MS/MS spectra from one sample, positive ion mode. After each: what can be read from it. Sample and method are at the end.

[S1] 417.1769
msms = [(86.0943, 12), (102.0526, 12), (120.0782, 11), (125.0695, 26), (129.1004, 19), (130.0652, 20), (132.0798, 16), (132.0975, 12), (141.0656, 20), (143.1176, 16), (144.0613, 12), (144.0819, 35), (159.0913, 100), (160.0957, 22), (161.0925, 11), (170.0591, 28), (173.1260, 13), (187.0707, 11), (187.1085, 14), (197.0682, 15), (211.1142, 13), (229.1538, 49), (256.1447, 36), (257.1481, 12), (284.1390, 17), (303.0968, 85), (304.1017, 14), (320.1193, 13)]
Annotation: [M+H]+ of C20H24N4O6; probably O=C(O)CC(NC(=O)C(Cc1c[nH]c2ccccc12)NC(=O)C1CCCN1)C(=O)O or a near isomer. Confidence 0.70. Eluted at 151 s.
Fragment ions: 303.0968: C15H15N2O5+ | 284.1390: C16H18N3O2+ | 256.1447: C15H18N3O+ | 211.1142: C15H15O+ | 197.0682: C7H9N4O3+ | 187.1085: C8H15N2O3+ | 187.0707: C7H11N2O4+ | 170.0591: C11H8NO+ | 161.0925: C6H13N2O3+ | 159.0913: C10H11N2+ | 144.0819: C10H10N+ | 143.1176: C7H15N2O+ | 141.0656: C6H9N2O2+ | 132.0798: C9H10N+ | 130.0652: C9H8N+ | 125.0695: C6H9N2O+
Ranked candidates for C20H24N4O6 [M+H]+: O=C(O)CC(NC(=O)C(Cc1c[nH]c2ccccc12)NC(=O)C1CCCN1)C(=O)O 70% | other 30%

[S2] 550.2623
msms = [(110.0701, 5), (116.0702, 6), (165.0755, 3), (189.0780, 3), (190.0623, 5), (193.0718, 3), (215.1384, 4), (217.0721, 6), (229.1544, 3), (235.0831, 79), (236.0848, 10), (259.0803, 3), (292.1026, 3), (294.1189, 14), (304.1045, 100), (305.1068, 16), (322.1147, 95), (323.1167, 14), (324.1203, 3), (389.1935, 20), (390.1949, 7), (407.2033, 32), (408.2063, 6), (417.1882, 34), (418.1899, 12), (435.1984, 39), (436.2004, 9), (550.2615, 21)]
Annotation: Ion C24H36N7O8+, likely [M+H]+ of C24H35N7O8; structure open. A better scan would help confirm this. Confidence 0.80. Eluted at 166 s.
Fragment ions: 550.2615: precursor | 215.1384: C10H19N2O3+ | 190.0623: C9H8N3O2+ | 116.0702: C5H10NO2+ | 110.0701: C5H8N3+

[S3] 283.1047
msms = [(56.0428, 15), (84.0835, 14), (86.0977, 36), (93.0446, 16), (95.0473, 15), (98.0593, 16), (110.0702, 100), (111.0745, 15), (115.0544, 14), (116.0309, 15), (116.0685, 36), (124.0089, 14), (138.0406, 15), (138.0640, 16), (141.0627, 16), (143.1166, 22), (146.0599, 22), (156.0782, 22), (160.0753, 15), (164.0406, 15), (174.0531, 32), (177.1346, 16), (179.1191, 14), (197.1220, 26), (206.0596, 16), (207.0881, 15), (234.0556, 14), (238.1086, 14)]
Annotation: [M+Na]+ of C14H16N2O3; probably cyclo(tyrosyl-prolyl), O=C1NC(Cc2ccc(O)cc2)C(=O)N2CCCC12 or a near isomer. Another ion of the same compound would help confirm this. Confidence 0.72. Eluted at 128 s.
Fragment ions: 207.0881: C12H12N2Na+ | 179.1191: C10H15N2O+ | 160.0753: C10H10NO+ | 156.0782: C9H11NNa+ | 146.0599: C9H8NO+ | 141.0627: C4H10N2NaO2+ | 116.0309: C2H7NNaO3+ | 115.0544: C9H7+ | 93.0446: C5H5N2+ | 86.0977: C5H12N+

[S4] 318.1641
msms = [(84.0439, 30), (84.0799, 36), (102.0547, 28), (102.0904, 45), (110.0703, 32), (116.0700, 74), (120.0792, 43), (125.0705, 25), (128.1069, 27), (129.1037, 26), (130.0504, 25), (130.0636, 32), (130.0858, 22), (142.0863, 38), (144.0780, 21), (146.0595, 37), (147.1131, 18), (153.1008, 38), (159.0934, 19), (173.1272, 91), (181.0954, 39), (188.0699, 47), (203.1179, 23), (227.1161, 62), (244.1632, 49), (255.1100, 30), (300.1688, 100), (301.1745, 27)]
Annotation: Ion formula probably C13H24N3O6+. A better scan would help confirm this. Confidence 0.55. Eluted at 159 s.
Fragment ions: 244.1632: C11H22N3O3+ | 203.1179: C12H15N2O+ | 188.0699: C11H10NO2+ | 173.1272: C8H17N2O2+ | 159.0934: C10H11N2+ | 153.1008: C8H13N2O+ | 147.1131: C6H15N2O2+ | 146.0595: C9H8NO+ | 142.0863: C7H12NO2+ | 130.0858: C6H12NO2+ | 130.0636: C9H8N+ | 130.0504: C5H8NO3+ | 129.1037: C6H13N2O+ | 128.1069: C7H14NO+ | 125.0705: C6H9N2O+ | 120.0792: C8H10N+ | 116.0700: C5H10NO2+ | 110.0703: C5H8N3+ | 102.0904: C5H12NO+ | 102.0547: C4H8NO2+ | 84.0799: C5H10N+ | 84.0439: C4H6NO+

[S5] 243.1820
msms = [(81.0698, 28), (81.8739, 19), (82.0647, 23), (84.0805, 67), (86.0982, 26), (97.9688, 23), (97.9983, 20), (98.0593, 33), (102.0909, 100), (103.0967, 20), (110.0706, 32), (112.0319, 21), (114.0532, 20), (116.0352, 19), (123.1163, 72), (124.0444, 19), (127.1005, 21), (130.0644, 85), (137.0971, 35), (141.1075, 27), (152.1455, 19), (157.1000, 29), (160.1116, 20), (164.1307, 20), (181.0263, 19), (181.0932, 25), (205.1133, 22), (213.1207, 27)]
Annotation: Candidate ion formulas, none certain: C11H23N4O2+ 0.17. By mass alone: 86.0982 C5H12N+, 84.0805 C5H10N+. Commonly read as 86.0982 (leucine or isoleucine immonium), 84.0805 (lysine or pipecolate immonium), though other structures fit. Eluted at 146 s.

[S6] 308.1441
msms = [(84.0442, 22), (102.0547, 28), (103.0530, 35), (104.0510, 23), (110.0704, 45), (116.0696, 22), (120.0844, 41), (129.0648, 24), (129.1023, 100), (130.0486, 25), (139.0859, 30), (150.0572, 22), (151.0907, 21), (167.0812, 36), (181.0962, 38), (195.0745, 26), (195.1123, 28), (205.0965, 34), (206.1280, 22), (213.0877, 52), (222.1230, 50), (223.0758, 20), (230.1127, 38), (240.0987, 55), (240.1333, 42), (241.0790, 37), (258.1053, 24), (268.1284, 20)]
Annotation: Candidate ion formulas, none certain: C11H22N3O7+ 0.14. By mass alone: 116.0696 C5H10NO2+, 102.0547 C4H8NO2+. Eluted at 143 s.

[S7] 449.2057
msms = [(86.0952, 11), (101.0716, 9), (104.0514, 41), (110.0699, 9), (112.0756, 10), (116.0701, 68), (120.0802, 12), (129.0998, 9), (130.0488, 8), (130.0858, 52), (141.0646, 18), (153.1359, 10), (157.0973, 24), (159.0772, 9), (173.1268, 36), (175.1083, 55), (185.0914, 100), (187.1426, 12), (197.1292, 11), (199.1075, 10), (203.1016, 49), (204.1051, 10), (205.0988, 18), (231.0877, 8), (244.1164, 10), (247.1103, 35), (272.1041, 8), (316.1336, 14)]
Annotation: Tentatively CSCCC(NC(=O)C(NC(=O)C(N)C(C)O)C(C)O)C(=O)N1CCCC1C(=O)O or a related isomer (C18H32N4O7S, [M+H]+). Likely class: Carboxylic acids and derivatives. Confidence 0.56. Eluted at 139 s.
Fragment ions: 316.1336: C13H22N3O4S+ | 247.1103: C10H19N2O3S+ | 203.1016: C8H15N2O4+ | 199.1075: C9H15N2O3+ | 197.1292: C10H17N2O2+ | 187.1426: C9H19N2O2+ | 185.0914: C8H13N2O3+ | 175.1083: C7H15N2O3+ | 173.1268: C8H17N2O2+ | 159.0772: C6H11N2O3+ | 157.0973: C7H13N2O2+ | 141.0646: C6H9N2O2+ | 130.0858: C6H12NO2+ | 120.0802: C8H10N+ | 116.0701: C5H10NO2+ | 112.0756: C6H10NO+ | 110.0699: C5H8N3+ | 101.0716: C4H9N2O+ | 86.0952: C5H12N+
Ranked candidates for C18H32N4O7S [M+H]+: CSCCC(NC(=O)C(NC(=O)C(N)C(C)O)C(C)O)C(=O)N1CCCC1C(=O)O 56% | other 44%

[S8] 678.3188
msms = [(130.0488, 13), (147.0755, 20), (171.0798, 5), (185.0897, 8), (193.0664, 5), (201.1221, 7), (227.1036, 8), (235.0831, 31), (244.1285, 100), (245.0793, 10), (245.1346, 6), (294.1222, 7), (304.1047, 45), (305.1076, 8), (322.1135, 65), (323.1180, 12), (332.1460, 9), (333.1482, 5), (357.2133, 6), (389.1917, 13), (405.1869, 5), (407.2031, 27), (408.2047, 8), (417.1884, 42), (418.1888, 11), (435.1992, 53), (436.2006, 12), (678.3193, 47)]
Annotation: Ion formula probably C29H44N9O10+. Confidence 0.61. Eluted at 137 s.
Fragment ions: 678.3193: precursor | 171.0798: C12H11O+

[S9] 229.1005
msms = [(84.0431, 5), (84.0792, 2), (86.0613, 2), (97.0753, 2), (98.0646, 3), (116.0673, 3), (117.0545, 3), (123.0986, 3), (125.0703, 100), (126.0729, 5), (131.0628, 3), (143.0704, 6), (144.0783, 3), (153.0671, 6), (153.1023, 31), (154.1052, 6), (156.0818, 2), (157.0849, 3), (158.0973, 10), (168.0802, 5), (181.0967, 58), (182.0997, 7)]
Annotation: Tentatively cyclo(methionylpropyl), CSCCC1NC(=O)C2CCCN2C1=O or a related isomer (C10H16N2O2S, [M+H]+). Confidence 0.53. Eluted at 150 s.
Fragment ions: 181.0967: C9H13N2O2+ | 153.1023: C8H13N2O+ | 153.0671: C7H9N2O2+ | 125.0703: C6H9N2O+ | 84.0431: C4H6NO+
Ranked candidates for C10H16N2O2S [M+H]+: cyclo(methionylpropyl), CSCCC1NC(=O)C2CCCN2C1=O 53% | other 47%

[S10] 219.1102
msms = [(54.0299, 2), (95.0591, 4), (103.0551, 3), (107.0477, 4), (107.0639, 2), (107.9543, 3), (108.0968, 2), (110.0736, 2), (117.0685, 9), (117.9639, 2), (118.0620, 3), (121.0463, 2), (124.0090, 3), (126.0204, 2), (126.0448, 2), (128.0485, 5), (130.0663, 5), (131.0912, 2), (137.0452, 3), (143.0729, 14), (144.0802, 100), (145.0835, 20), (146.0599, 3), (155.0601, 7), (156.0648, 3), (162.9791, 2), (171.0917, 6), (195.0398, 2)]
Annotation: Ion formula probably C12H15N2O2+. A better scan would help confirm this. Confidence 0.75. Eluted at 131 s.
Fragment ions: 171.0917: C11H11N2+ | 155.0601: C10H7N2+ | 144.0802: C10H10N+ | 130.0663: C9H8N+ | 128.0485: C9H6N+ | 117.0685: C9H9+
Ranked candidates for C12H14N2O2 [M+H]+: COC(=O)NCCc1c[nH]c2ccccc12 9% | N-hydroxy-N-[2-(1H-indol-3-yl)ethyl]acetamide, CC(=O)N(O)CCc1c[nH]c2ccccc12 3% | other 88%

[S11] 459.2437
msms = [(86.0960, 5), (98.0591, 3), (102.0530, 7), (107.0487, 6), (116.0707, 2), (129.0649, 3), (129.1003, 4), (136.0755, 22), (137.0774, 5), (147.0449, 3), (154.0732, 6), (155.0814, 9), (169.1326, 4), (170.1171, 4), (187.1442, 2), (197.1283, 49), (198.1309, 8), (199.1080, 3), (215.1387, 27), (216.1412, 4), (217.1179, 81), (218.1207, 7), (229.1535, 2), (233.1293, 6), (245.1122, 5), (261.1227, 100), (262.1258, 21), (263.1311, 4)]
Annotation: Ion C20H35N4O8+, likely [M+H]+ of C20H34N4O8; structure open. Likely class: Polypeptides. A better scan would help confirm this. Confidence 0.90. Eluted at 128 s.
Fragment ions: 233.1293: C13H17N2O2+ | 217.1179: C9H17N2O4+ | 215.1387: C10H19N2O3+ | 197.1283: C10H17N2O2+ | 155.0814: C7H11N2O2+ | 136.0755: C8H10NO+ | 107.0487: C7H7O+ | 86.0960: C5H12N+
Ranked candidates for C20H34N4O8 [M+H]+: CCC(C)C(NC(=O)C(N)CCC(=O)O)C(=O)N1CCCC1C(=O)NC(C(=O)O)C(C)O (in silico) 7% | CC(C)CC(NC(=O)C(N)CCC(=O)O)C(=O)N1CCCC1C(=O)NC(C(=O)O)C(C)O (in silico) 5% | other 88%

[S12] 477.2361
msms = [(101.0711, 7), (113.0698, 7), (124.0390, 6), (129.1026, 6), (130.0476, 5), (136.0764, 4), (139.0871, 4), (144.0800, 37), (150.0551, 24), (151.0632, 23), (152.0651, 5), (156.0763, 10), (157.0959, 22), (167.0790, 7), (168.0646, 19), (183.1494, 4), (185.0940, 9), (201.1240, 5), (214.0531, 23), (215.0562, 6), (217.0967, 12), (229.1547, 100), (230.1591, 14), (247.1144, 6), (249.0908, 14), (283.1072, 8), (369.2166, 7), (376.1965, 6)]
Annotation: Ion C20H37N4O7S+, likely [M+H]+ of C20H36N4O7S; structure open. Likely class: Polypeptides. A better scan would help confirm this. Confidence 0.86. Eluted at 136 s.
Fragment ions: 229.1547: C11H21N2O3+ | 217.0967: C12H13N2O2+ | 214.0531: C9H12NO3S+ | 201.1240: C9H17N2O3+ | 185.0940: C8H13N2O3+ | 183.1494: C10H19N2O+ | 168.0646: C8H10NO3+ | 157.0959: C7H13N2O2+ | 156.0763: C6H10N3O2+ | 150.0551: C8H8NO2+ | 144.0800: C10H10N+ | 139.0871: C7H11N2O+ | 136.0764: C8H10NO+ | 129.1026: C6H13N2O+ | 124.0390: C6H6NO2+ | 113.0698: C5H9N2O+ | 101.0711: C4H9N2O+
Ranked candidates for C20H36N4O7S [M+H]+: CCC(C)C(NC(=O)C1CCCN1C(=O)C(CCS(C)=O)NC(=O)C(N)C(C)O)C(=O)O (in silico) 7% | CC(C)CC(NC(=O)C1CCCN1C(=O)C(CCS(C)=O)NC(=O)C(N)C(C)O)C(=O)O (in silico) 3% | other 90%

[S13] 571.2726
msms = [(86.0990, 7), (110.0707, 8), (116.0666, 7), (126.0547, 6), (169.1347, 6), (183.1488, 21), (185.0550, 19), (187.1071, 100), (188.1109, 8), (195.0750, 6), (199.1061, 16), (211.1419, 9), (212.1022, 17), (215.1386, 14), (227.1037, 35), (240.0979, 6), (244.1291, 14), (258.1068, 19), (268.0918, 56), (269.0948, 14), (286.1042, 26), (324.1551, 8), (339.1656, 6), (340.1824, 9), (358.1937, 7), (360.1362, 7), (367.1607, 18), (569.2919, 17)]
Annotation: Ion C24H39N6O10+, likely [M+H]+ of C24H38N6O10; structure open. A better scan would help confirm this. Confidence 0.72. Eluted at 149 s.
Fragment ions: 340.1824: C11H26N5O7+ | 286.1042: C11H16N3O6+ | 244.1291: C10H18N3O4+ | 240.0979: C10H14N3O4+ | 215.1386: C10H19N2O3+ | 212.1022: C9H14N3O3+ | 187.1071: C8H15N2O3+ | 183.1488: C10H19N2O+ | 169.1347: C9H17N2O+ | 126.0547: C6H8NO2+ | 110.0707: C5H8N3+

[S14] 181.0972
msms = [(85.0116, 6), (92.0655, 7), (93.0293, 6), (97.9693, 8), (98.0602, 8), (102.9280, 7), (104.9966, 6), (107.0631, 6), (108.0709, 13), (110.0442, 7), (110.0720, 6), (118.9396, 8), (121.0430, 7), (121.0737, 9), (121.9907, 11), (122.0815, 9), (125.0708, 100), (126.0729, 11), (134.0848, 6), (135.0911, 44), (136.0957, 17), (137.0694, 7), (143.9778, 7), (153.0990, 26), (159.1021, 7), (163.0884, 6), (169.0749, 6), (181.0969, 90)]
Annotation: Ion formula probably C9H13N2O2+. Confidence 0.90. Eluted at 166 s.
Fragment ions: 181.0969: precursor | 163.0884: C9H11N2O+ | 137.0694: C7H9N2O+ | 135.0911: C8H11N2+ | 125.0708: C6H9N2O+ | 98.0602: C5H8NO+

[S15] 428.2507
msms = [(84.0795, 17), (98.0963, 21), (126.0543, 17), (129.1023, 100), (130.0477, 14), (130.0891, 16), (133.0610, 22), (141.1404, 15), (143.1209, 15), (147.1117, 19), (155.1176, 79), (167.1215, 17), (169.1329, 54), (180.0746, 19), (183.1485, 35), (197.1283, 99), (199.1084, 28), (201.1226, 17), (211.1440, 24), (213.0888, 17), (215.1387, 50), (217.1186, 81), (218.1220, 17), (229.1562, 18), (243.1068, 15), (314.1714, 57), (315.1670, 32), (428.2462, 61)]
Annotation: Ion C19H34N5O6+, likely [M+H]+ of C19H33N5O6; structure open. Likely class: Polypeptides. A better scan would help confirm this. Confidence 0.91. Eluted at 122 s.
Fragment ions: 428.2462: precursor | 314.1714: C14H24N3O5+ | 243.1068: C9H15N4O4+ | 217.1186: C9H17N2O4+ | 215.1387: C10H19N2O3+ | 211.1440: C11H19N2O2+ | 201.1226: C9H17N2O3+ | 199.1084: C9H15N2O3+ | 197.1283: C10H17N2O2+ | 183.1485: C10H19N2O+ | 169.1329: C9H17N2O+ | 155.1176: C8H15N2O+ | 141.1404: C8H17N2+ | 133.0610: C4H9N2O3+ | 129.1023: C6H13N2O+ | 126.0543: C6H8NO2+ | 98.0963: C6H12N+ | 84.0795: C5H10N+
Ranked candidates for C19H33N5O6 [M+H]+: CCC(C)C(NC(=O)C(C)N)C(=O)N1CCCC1C(=O)NC(CCC(N)=O)C(=O)O (in silico) 12% | CC(C)CC(NC(=O)C(C)N)C(=O)N1CCCC1C(=O)NC(CCC(N)=O)C(=O)O (in silico) 8% | other 80%

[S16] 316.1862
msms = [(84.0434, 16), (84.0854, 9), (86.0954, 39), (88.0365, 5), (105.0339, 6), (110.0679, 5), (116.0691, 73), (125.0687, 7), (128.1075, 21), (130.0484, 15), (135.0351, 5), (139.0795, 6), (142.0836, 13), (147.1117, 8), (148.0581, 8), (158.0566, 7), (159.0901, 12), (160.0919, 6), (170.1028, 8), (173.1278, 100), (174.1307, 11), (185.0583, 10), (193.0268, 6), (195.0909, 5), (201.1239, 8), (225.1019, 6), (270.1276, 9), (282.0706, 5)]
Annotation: Ion C14H26N3O5+, likely [M+H]+ of C14H25N3O5; structure open. A better scan would help confirm this. Confidence 0.89. Eluted at 123 s.
Fragment ions: 201.1239: C9H17N2O3+ | 173.1278: C8H17N2O2+ | 159.0901: C10H11N2+ | 158.0566: C5H8N3O3+ | 147.1117: C6H15N2O2+ | 130.0484: C5H8NO3+ | 128.1075: C7H14NO+ | 116.0691: C5H10NO2+ | 105.0339: C7H5O+ | 86.0954: C5H12N+ | 84.0434: C4H6NO+

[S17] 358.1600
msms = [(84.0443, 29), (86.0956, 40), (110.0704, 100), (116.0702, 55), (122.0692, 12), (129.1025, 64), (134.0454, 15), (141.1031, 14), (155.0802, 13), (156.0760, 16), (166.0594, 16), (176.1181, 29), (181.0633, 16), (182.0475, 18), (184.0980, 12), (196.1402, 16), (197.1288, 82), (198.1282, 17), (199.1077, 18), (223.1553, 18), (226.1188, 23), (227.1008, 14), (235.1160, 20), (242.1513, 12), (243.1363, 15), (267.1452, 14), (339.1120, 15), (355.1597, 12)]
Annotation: Ion C15H24N3O7+, likely [M+H-H2O]+ of C15H25N3O8; structure open. A better scan would help confirm this. Confidence 0.73. Eluted at 143 s.
Fragment ions: 242.1513: C11H20N3O3+ | 235.1160: C10H19O6+ | 227.1008: C10H15N2O4+ | 226.1188: C10H16N3O3+ | 199.1077: C9H15N2O3+ | 198.1282: C14H16N+ | 197.1288: C10H17N2O2+ | 184.0980: C9H14NO3+ | 176.1181: C10H14N3+ | 166.0594: C7H8N3O2+ | 156.0760: C6H10N3O2+ | 155.0802: C7H11N2O2+ | 141.1031: C7H13N2O+ | 134.0454: C4H8NO4+ | 129.1025: C6H13N2O+ | 116.0702: C5H10NO2+ | 110.0704: C5H8N3+ | 86.0956: C5H12N+ | 84.0443: C4H6NO+

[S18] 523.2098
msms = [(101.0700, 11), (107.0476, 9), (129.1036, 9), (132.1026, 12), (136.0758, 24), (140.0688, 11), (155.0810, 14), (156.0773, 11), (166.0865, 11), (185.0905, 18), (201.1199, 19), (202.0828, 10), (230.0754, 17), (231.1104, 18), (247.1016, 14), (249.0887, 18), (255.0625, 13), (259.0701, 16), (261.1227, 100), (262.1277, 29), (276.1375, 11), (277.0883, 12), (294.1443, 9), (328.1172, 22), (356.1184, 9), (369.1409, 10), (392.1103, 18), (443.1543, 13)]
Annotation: Ion C22H31N6O9+, likely [M+H]+ of C22H30N6O9; structure open. A better scan would help confirm this. Confidence 0.74. Eluted at 120 s.
Fragment ions: 392.1103: C17H18N3O8+ | 356.1184: C13H18N5O7+ | 261.1227: C14H17N2O3+ | 202.0828: C7H12N3O4+ | 166.0865: C9H12NO2+ | 156.0773: C6H10N3O2+ | 155.0810: C7H11N2O2+ | 136.0758: C8H10NO+ | 132.1026: C6H14NO2+ | 129.1036: C6H13N2O+ | 101.0700: C4H9N2O+
Ranked candidates for C22H30N6O9 [M+H]+: NC(=O)CCC(NC(=O)C(CC(=O)O)NC(=O)C(N)CC(N)=O)C(=O)NC(Cc1ccccc1)C(=O)O (in silico) 11% | other 89%

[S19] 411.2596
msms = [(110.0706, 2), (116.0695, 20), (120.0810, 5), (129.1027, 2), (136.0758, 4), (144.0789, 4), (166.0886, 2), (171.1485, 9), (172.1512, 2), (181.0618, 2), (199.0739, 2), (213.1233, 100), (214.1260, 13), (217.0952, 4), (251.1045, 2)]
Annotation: [M+H]+ of C20H34N4O5; probably CC(C)C(N)C(=O)NC(C(=O)N1CCCC1C(=O)N1CCCC1C(=O)O)C(C)C or a near isomer. Likely class: Polypeptides. Confidence 0.75. Eluted at 133 s.
Fragment ions: 213.1233: C10H17N2O3+ | 171.1485: C9H19N2O+ | 120.0810: C8H10N+
Ranked candidates for C20H34N4O5 [M+H]+: CC(C)C(N)C(=O)NC(C(=O)N1CCCC1C(=O)N1CCCC1C(=O)O)C(C)C 75% | other 25%

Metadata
Source given for the study: environmental samples
Mass spectrometer: maXis
Preparation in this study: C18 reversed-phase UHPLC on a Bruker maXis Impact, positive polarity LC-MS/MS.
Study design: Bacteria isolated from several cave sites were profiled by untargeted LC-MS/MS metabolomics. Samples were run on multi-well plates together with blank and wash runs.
Material: bacterial isolate
Setting: cave
Data set: Cave Bacteria Metabolic Profiling
Keywords: Cave Bacteria
MassIVE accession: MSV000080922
